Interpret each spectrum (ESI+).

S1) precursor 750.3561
strong (>30%): 313.1806 [C20H25O3+] 253.1590 [C18H21O+] 195.1170 [C15H15+] 95.0492 [C6H7O+] 93.0702 [C7H9+]
medium (5-30%): 235.1486 [C18H19+] 211.1483 [C16H19+] 169.1015 [C13H13+] 83.0494 [C5H7O+] 79.0546 [C6H7+]
Annotation: C34H56NO17+; most likely C34H52O17 as [M+NH4]+. No structure assigned. Estimated probability 0.74. RT = 5.3 min

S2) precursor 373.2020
strong (>30%): 373.2000 [precursor]
medium (5-30%): 125.0961 [C8H13O+] 107.0858 [C8H11+] 97.1013 [C7H13+] 95.0856 [C7H11+] 93.0701 [C7H9+] 83.0857 [C6H11+] 81.0703 [C6H9+] 67.0547 [C5H7+] 55.0548 [C4H7+]
Annotation: Best ion formula, uncertain: C22H29O5+. Estimated probability 0.59. RT = 4.9 min

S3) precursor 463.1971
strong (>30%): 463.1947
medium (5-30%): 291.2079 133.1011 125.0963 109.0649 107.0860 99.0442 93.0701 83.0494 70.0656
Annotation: Low-mass fragments fit 133.1011 C10H13+, 125.0963 C8H13O+, 109.0649 C7H9O+, 107.0860 C8H11+, 99.0442 C5H7O2+, 93.0701 C7H9+, 83.0494 C5H7O+, 70.0656 C4H8N+. Commonly read as 70.0656 (proline immonium), though other structures fit. RT = 4.7 min

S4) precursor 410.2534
strong (>30%): 240.1598 [C13H22NO3+]
medium (5-30%): 387.2062 369.1952 241.1631 239.1508 194.1543 [C12H20NO+] 182.0810 [C9H12NO3+] 125.0965 [C8H13O+] 107.0855 [C8H11+] 95.0857 [C7H11+]
Annotation: Best ion formula, uncertain: C22H36NO6+. Estimated probability 0.58. RT = 4.7 min

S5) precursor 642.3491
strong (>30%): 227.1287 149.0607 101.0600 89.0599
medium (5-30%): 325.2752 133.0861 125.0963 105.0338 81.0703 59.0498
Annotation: Low-mass fragments fit 133.0861 C6H13O3+, 125.0963 C8H13O+, 101.0600 C5H9O2+, 89.0599 C4H9O2+, 81.0703 C6H9+, 59.0498 C3H7O+. Commonly read as 89.0599 (polyethylene glycol unit), though other structures fit. RT = 6.0 min

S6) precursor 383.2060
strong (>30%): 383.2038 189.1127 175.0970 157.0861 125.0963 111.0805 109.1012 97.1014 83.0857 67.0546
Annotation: Tentative formulas, best first: C20H31O7+ (score 0.81, explains 100%). Assuming C20H31O7+: assigned ions: 189.1127 C9H17O4+, 175.0970 C8H15O4+, 157.0861 C8H13O3+, 125.0963 C8H13O+, 111.0805 C7H11O+, 109.1012 C8H13+, 97.1014 C7H13+, 83.0857 C6H11+, 67.0546 C5H7+. RT = 5.4 min

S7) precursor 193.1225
strong (>30%): 193.1227 [precursor]
medium (5-30%): 175.1483 135.1170 [C10H15+ loss of C2H2O2] 135.0443 [C8H7O2+ loss of C4H10] 123.0443 [C7H7O2+ loss of C5H10] 109.0650 [C7H9O+ loss of C5H8O]
weak (<5%): 133.1014 [C10H13+ loss of C2H4O2] 119.0858 [C9H11+ loss of C3H6O2] 107.0856 [C8H11+ loss of C4H6O2] 95.0857 [C7H11+ loss of C5H6O2]
Annotation: C12H17O2+; most likely C12H16O2 as [M+H]+. No structure assigned. Estimated probability 0.79. RT = 6.2 min

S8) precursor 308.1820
strong (>30%): 308.1844 [precursor] 195.0996 [C9H16NaO3+]
medium (5-30%): 291.1961 289.1801 222.1856 [C14H24NO+ loss of CH3NaO3] 193.1222 [C12H17O2+] 185.1365 99.0805 [C6H11O+] 95.0858 [C7H11+] 93.0699 [C7H9+]
Annotation: Best ion formula, uncertain: C15H27NNaO4+. This ion alone may not settle the call. Estimated probability 0.69. RT = 4.7 min

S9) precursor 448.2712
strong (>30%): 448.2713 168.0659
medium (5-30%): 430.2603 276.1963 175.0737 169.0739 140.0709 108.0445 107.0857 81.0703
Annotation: Neutral losses: H2O to 430.2603. Tentative formulas, best first: C25H38NO6+ (score 0.72, explains 92%). Top candidate: [M+H]+ of C25H37NO6. Assuming C25H38NO6+: fragment formulas: 430.2603 C25H36NO5+, 276.1963 C17H26NO2+, 168.0659 C8H10NO3+, 140.0709 C7H10NO2+, 108.0445 C6H6NO+, 107.0857 C8H11+, 81.0703 C6H9+. RT = 5.0 min

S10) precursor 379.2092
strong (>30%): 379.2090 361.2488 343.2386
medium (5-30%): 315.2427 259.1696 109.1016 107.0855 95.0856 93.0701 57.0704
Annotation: Best ion formula, uncertain: C19H32NaO6+. This ion alone may not settle the call. RT = 5.3 min

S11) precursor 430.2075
strong (>30%): 149.0600 [C9H9O2+]
medium (5-30%): 193.0860 [C11H13O3+] 189.1125 [C9H17O4+] 125.0962 [C8H13O+] 115.0391 [C5H7O3+] 107.0856 [C8H11+] 97.1013 [C7H13+] 93.0700 [C7H9+] 89.0598 [C4H9O2+] 81.0701 [C6H9+]
Annotation: C20H32NO9+; most likely C20H28O9 as [M+NH4]+. No structure assigned. Class: Benzene and substituted derivatives. A better scan would help confirm this. Estimated probability 0.89. RT = 4.5 min

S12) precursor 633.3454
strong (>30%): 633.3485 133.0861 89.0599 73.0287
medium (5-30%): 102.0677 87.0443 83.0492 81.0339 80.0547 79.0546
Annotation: Low-mass fragments fit 133.0861 C6H13O3+, 89.0599 C4H9O2+, 87.0443 C4H7O2+, 83.0492 C5H7O+, 81.0339 C5H5O+, 79.0546 C6H7+, 73.0287 C3H5O2+. Commonly read as 133.0861 (polyethylene glycol unit), 89.0599 (polyethylene glycol unit), though other structures fit. RT = 4.3 min

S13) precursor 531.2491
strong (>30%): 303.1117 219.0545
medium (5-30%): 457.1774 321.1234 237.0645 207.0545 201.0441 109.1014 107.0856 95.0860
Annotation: Low-mass fragments fit 109.1014 C8H13+, 107.0856 C8H11+, 95.0860 C7H11+. RT = 5.2 min

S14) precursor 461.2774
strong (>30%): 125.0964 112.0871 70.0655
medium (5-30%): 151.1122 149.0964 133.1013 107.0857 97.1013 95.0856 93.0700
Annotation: Low-mass fragments fit 151.1122 C10H15O+, 149.0964 C10H13O+, 133.1013 C10H13+, 125.0964 C8H13O+, 112.0871 C5H10N3+, 107.0857 C8H11+, 97.1013 C7H13+, 95.0856 C7H11+, 93.0700 C7H9+, 70.0655 C4H8N+. Commonly read as 70.0655 (proline immonium), though other structures fit. RT = 4.4 min

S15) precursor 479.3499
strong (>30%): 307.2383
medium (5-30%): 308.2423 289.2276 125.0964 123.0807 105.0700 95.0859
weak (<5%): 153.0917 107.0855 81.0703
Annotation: Low-mass fragments fit 125.0964 C8H13O+, 123.0807 C8H11O+, 105.0700 C8H9+, 95.0859 C7H11+. Tentative formulas, best first: C27H47N2O5+ (score 0.14, explains 90%). RT = 5.1 min

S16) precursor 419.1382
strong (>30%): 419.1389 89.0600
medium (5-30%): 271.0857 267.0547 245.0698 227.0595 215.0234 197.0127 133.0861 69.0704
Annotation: Tentative formulas, best first: C19H23N4O5S+ (score 0.58, explains 100%); C18H29O7P2+ (score 0.21, explains 100%). Top candidate: [M+H]+ of C19H22N4O5S. Assuming C19H23N4O5S+: assigned ions: 271.0857 C10H15N4O3S+, 245.0698 C8H13N4O3S+, 227.0595 C8H11N4O2S+, 197.0127 C6H5N4O2S+, 69.0704 C5H9+. RT = 5.4 min

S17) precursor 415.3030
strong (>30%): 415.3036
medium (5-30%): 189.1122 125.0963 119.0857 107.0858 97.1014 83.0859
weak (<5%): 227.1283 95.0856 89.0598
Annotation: Low-mass fragments fit 125.0963 C8H13O+, 119.0857 C9H11+, 107.0858 C8H11+, 97.1014 C7H13+, 95.0856 C7H11+, 89.0598 C4H9O2+, 83.0859 C6H11+. Commonly read as 89.0598 (polyethylene glycol unit), though other structures fit. RT = 5.3 min

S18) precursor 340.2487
strong (>30%): 150.1281 [C10H16N+] 112.0870 70.0655 [C4H8N+]
medium (5-30%): 322.2382 [C19H32NO3+ loss of H2O] 169.0864 [C9H13O3+] 125.0962 [C8H13O+] 107.0858 [C8H11+] 95.0858 [C7H11+] 95.0730 81.0702 [C6H9+]
Annotation: Best ion formula, uncertain: C19H34NO4+. This ion alone may not settle the call. Estimated probability 0.86. RT = 4.7 min

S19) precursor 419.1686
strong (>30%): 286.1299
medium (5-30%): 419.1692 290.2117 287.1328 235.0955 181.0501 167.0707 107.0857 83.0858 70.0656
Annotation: Low-mass fragments fit 107.0857 C8H11+, 83.0858 C6H11+, 70.0656 C4H8N+. RT = 4.3 min

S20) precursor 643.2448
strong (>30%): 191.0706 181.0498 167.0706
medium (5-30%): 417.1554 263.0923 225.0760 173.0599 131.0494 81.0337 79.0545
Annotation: Tentative formulas, best first: C26H43O18+ (score 0.88, explains 96%). Assuming C26H43O18+: fragments: 263.0923 C14H15O5+, 225.0760 C11H13O5+, 191.0706 C11H11O3+, 181.0498 C9H9O4+, 173.0599 C11H9O2+, 167.0706 C9H11O3+, 131.0494 C9H7O+, 81.0337 C5H5O+, 79.0545 C6H7+. RT = 4.2 min

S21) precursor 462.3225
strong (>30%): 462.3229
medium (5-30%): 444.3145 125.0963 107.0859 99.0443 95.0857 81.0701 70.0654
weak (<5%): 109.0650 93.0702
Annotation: Low-mass fragments fit 125.0963 C8H13O+, 109.0650 C7H9O+, 107.0859 C8H11+, 99.0443 C5H7O2+, 95.0857 C7H11+, 93.0702 C7H9+, 81.0701 C6H9+, 70.0654 C4H8N+. Commonly read as 70.0654 (proline immonium), though other structures fit. RT = 4.7 min

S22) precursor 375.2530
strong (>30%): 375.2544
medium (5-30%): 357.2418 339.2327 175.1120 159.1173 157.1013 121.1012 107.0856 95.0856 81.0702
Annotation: Neutral losses: H2O to 357.2418, 2 H2O to 339.2327. Low-mass fragments fit 159.1173 C12H15+, 157.1013 C12H13+, 121.1012 C9H13+, 107.0856 C8H11+, 95.0856 C7H11+, 81.0702 C6H9+. RT = 4.7 min

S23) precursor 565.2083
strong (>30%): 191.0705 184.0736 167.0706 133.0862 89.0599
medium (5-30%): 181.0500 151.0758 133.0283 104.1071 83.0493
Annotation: Low-mass fragments fit 151.0758 C9H11O2+, 133.0862 C6H13O3+, 104.1071 C5H14NO+, 89.0599 C4H9O2+, 83.0493 C5H7O+. Commonly read as 133.0862 (polyethylene glycol unit), 104.1071 (choline), 89.0599 (polyethylene glycol unit), though other structures fit. RT = 4.2 min

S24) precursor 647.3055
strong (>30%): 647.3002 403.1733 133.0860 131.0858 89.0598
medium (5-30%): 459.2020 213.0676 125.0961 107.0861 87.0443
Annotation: Low-mass fragments fit 133.0860 C6H13O3+, 131.0858 C10H11+, 125.0961 C8H13O+, 107.0861 C8H11+, 89.0598 C4H9O2+, 87.0443 C4H7O2+. Commonly read as 133.0860 (polyethylene glycol unit), 89.0598 (polyethylene glycol unit), though other structures fit. Tentative formulas, best first: C32H48NaO12+ (score 0.12, explains 96%). RT = 6.0 min

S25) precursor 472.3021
strong (>30%): 354.2047 [C19H30O6+•] 261.0423 247.0274 155.1066 [C9H15O2+] 125.0963 [C8H13O+] 95.0857 [C7H11+] 93.0702 [C7H9+] 83.0858 [C6H11+] 81.0701 [C6H9+] 70.0655 [C4H8N+]
Annotation: C23H42N3O7+; most likely C23H41N3O7 as [M+H]+. No structure assigned. Estimated probability 0.82. RT = 4.3 min

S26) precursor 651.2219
strong (>30%): 149.0600 [C9H9O2+] 105.0337 [C7H5O+]
medium (5-30%): 411.9017 373.1378 337.1045 [C18H18NaO5+] 193.1208 [C10H18NaO2+] 184.0739 125.0959 [C8H13O+] 119.0856 [C9H11+] 95.0853 [C7H11+]
Annotation: Best ion formula, uncertain: C36H36NaO10+. Estimated probability 0.87. RT = 5.8 min.
Ranked candidates for C18H18O5 [2M+Na]+: Diethylene glycol dibenzoate, O=C(OCCOCCOC(=O)c1ccccc1)c1ccccc1 (30%); not listed (70%)

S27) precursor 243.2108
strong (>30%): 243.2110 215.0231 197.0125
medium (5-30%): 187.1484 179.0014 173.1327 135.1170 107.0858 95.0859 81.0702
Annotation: Best ion formula, uncertain: C18H27+. Some main peaks are unassigned, so the spectrum may be mixed. RT = 5.8 min

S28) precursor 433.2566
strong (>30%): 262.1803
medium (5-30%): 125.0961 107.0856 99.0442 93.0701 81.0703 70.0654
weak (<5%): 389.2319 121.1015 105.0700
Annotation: Low-mass fragments fit 125.0961 C8H13O+, 107.0856 C8H11+, 99.0442 C5H7O2+, 93.0701 C7H9+, 81.0703 C6H9+, 70.0654 C4H8N+. RT = 4.7 min

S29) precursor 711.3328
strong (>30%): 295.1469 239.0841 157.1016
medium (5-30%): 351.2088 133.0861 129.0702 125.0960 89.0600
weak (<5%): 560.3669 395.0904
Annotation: Low-mass fragments fit 157.1016 C12H13+, 133.0861 C6H13O3+, 129.0702 C10H9+, 125.0960 C8H13O+, 89.0600 C4H9O2+. RT = 6.0 min

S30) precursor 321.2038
strong (>30%): 321.2041 [precursor]
weak (<5%): 303.2308 121.1018 [C9H13+] 95.0858 [C7H11+] 93.0702 [C7H9+] 91.0543 [C7H7+] 83.0859 [C6H11+] 81.0702 [C6H9+] 71.0859 [C5H11+] 67.0548 [C5H7+]
Annotation: C17H30NaO4+; most likely C17H30O4 as [M+Na]+. No structure assigned. This ion alone may not settle the call. Estimated probability 0.83. RT = 5.7 min

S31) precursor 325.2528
strong (>30%): 147.1173 [C11H15+] 145.1015 [C11H13+] 109.1015 [C8H13+] 107.0858 [C8H11+] 99.0807 [C6H11O+] 95.0857 [C7H11+] 83.0858 [C6H11+] 81.0702 [C6H9+]
medium (5-30%): 105.0700 [C8H9+] 71.0859 [C5H11+]
Annotation: Best ion formula, uncertain: C23H33O+. Estimated probability 0.59. RT = 5.5 min

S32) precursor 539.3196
strong (>30%): 189.1125 [C9H17O4+] 125.0964 [C8H13O+] 97.1014 [C7H13+]
medium (5-30%): 539.3196 [precursor] 227.1284 [C12H19O4+] 153.0916 [C9H13O2+] 107.0856 [C8H11+] 83.0858 [C6H11+] 67.0547 [C5H7+] 55.0548 [C4H7+]
Annotation: Best ion formula, uncertain: C29H47O9+. This ion alone may not settle the call. Estimated probability 0.63. RT = 5.5 min

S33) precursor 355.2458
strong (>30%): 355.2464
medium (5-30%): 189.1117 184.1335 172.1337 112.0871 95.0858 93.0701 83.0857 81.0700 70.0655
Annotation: Low-mass fragments fit 112.0871 C5H10N3+, 95.0858 C7H11+, 93.0701 C7H9+, 83.0857 C6H11+, 81.0700 C6H9+, 70.0655 C4H8N+. Commonly read as 70.0655 (proline immonium), though other structures fit. Tentative formulas, best first: C16H31N6O3+ (score 0.08, explains 96%). RT = 5.0 min

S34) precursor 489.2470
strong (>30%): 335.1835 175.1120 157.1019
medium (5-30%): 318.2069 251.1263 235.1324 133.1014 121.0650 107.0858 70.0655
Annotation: Low-mass fragments fit 157.1019 C12H13+, 133.1014 C10H13+, 121.0650 C8H9O+, 107.0858 C8H11+, 70.0655 C4H8N+. Commonly read as 70.0655 (proline immonium), though other structures fit. RT = 4.7 min

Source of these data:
Sample origin: Homo sapiens
Mass spectrometer: Q Exactive
Swab type: S3
Material: feces
Extract: 50% methanol
Method: C18 RP-UHPLC Q Exactive positive
Project: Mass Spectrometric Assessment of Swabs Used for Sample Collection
Tags: Swab, metabolomics, GNPS, feces
